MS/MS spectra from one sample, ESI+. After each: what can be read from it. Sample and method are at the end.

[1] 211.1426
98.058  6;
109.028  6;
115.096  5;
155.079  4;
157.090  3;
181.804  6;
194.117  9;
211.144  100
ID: Ion formula probably C11H19N2O2+. This scan alone may not settle the call. tR 379 s.

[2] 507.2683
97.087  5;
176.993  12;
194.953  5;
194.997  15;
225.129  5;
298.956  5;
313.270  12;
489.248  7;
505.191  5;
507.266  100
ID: Ion formula probably C22H45NaO9P+. Another ion of the same compound would help confirm this. tR 360 s.

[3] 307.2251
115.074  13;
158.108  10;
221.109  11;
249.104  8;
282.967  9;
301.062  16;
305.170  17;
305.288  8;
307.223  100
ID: Ion formula probably C17H32NaO3+. Another ion of the same compound would help confirm this. tR 371 s.

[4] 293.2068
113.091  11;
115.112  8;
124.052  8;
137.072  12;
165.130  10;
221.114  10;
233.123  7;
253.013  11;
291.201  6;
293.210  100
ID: Ion formula probably C18H29O3+. This scan alone may not settle the call. tR 355 s.

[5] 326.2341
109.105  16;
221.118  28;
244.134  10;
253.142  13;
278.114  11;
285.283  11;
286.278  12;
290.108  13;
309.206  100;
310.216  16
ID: Ion formula probably C18H32NO4+. This scan alone may not settle the call. Confidence 0.77. tR 356 s.
Assigned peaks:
m/z 253.142 C14H21O4+
m/z 309.206 C18H29O4+

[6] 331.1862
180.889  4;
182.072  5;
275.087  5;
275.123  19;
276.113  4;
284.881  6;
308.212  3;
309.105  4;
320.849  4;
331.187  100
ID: Ion formula probably C20H27O4+. This scan alone may not settle the call. tR 376 s.

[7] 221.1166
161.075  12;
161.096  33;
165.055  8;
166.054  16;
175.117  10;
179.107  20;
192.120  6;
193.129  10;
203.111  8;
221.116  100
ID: Ion C13H17O3+, likely [M+H]+ of C13H16O3; structure open. tR 359 s.

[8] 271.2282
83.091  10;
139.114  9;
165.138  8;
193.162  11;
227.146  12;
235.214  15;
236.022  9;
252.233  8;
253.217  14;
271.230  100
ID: Ion formula probably C16H31O3+. This scan alone may not settle the call. tR 355 s.

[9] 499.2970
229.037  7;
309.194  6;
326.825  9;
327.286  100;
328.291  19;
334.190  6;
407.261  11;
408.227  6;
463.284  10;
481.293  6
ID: A weak lead: LPG 17:0, C23H47O9P, [M+H]+. Confidence 0.58. tR 376 s.
Assigned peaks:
m/z 327.286 C20H39O3+
m/z 463.284 C23H44O7P+
m/z 481.293 C23H46O8P+

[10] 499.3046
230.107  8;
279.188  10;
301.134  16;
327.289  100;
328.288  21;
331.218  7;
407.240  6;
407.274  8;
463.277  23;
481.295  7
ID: Likely the lipid LPG 17:0 (C23H47O9P, [M+H]+). Confidence 0.73. tR 377 s.
Assigned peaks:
m/z 327.289 C20H39O3+
m/z 463.277 C23H44O7P+
m/z 481.295 C23H46O8P+

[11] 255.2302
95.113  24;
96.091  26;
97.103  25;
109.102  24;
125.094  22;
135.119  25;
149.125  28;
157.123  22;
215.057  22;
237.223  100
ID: Ion C16H31O2+, likely [M+H]+ of C16H30O2; structure open. Much of the strong signal is not assigned to this ion. tR 356 s.

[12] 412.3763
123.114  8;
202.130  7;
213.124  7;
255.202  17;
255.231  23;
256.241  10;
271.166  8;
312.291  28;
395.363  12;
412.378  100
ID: The ion is C25H50NO3+. This scan alone may not settle the call. tR 363 s.

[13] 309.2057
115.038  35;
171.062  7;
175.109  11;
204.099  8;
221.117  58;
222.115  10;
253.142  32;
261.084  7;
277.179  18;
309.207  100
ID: Ion formula probably C18H29O4+. This scan alone may not settle the call. Confidence 0.77. tR 356 s.
Assigned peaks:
m/z 115.038 C5H7O3+
m/z 221.117 C13H17O3+
m/z 253.142 C14H21O4+
m/z 277.179 C17H25O3+
m/z 309.207 C18H29O4+ precursor

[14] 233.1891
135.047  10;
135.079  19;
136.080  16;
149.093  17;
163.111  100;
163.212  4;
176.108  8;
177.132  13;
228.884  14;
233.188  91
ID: Ion C16H25O+, likely [M+H]+ of C16H24O; structure open. This scan alone may not settle the call. Confidence 0.74. tR 370 s.
Assigned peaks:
m/z 135.079 C9H11O+
m/z 163.111 C11H15O+
m/z 233.188 C16H25O+ precursor

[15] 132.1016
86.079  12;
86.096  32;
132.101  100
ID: Ion C6H14NO2+, likely [M+H]+ of C6H13NO2; structure open. This scan alone may not settle the call. Confidence 0.86. tR 355 s.
Ranked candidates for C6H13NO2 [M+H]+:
Isoleucine, CCC(C)C(N)C(=O)O 0.27
Leucine, CC(C)CC(N)C(=O)O 0.04
none of these 0.69
Assigned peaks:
m/z 86.096 C5H12N+
m/z 132.101 C6H14NO2+ precursor

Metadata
Source: Staphylococcus epidermidis
MS platform: maXis
Study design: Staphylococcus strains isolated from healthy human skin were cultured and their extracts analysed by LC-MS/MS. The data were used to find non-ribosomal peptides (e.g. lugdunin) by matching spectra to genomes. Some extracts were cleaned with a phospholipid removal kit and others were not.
Material: bacterial culture supernatant extract
Extract: methanol
Setting: healthy human skin isolate
Medium: Tryptic Soy Broth
Title: Staphylococcus healthy skin isolates
Accession: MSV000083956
